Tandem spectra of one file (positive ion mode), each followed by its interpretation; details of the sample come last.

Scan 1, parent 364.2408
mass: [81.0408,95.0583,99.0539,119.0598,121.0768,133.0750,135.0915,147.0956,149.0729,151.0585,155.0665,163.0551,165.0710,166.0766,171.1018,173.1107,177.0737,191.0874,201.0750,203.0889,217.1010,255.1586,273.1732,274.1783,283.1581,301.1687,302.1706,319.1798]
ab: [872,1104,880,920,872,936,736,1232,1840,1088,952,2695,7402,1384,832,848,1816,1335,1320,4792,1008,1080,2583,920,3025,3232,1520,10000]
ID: By mass alone: 135.0915 C8H11N2+, 119.0598 C7H7N2+. Observed at 1.8 min.

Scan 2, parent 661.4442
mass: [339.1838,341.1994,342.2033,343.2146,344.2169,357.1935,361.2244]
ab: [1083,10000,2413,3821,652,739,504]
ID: Tentative formulas, best first: C37H61N2O8+ (score 0.20, explains 94%). Observed at 3.7 min.

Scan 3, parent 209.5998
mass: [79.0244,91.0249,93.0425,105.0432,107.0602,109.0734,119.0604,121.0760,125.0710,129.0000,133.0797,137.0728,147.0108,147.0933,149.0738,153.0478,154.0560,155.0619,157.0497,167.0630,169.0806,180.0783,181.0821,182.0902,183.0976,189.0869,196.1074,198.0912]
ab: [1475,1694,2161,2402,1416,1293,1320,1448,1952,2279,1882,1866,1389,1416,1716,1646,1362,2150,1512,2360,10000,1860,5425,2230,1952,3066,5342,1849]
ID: No confident match or formula. Observed at 5.8 min.

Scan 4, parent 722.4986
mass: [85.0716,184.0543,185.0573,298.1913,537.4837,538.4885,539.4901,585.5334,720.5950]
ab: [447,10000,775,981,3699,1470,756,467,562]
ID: Best ion formula, uncertain: C37H73NO10P+. This scan alone may not settle the call. Much of the strong signal is not assigned to this ion. Observed at 8.6 min.

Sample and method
Organism: Sarcophyton glaucum
Acquired on: maXis
Preparation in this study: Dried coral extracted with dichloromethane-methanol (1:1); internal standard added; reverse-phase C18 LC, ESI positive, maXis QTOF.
Latitude and longitude as deposited: 7.70 N, 134.56 E
Method: C18 reverse phase, ESI positive, maXis
Genotype: clade F
Material: soft coral tissue, dried
Extract: dichloromethane-methanol (1:1)
Dataset: Sarcophyton coral samples from Palau
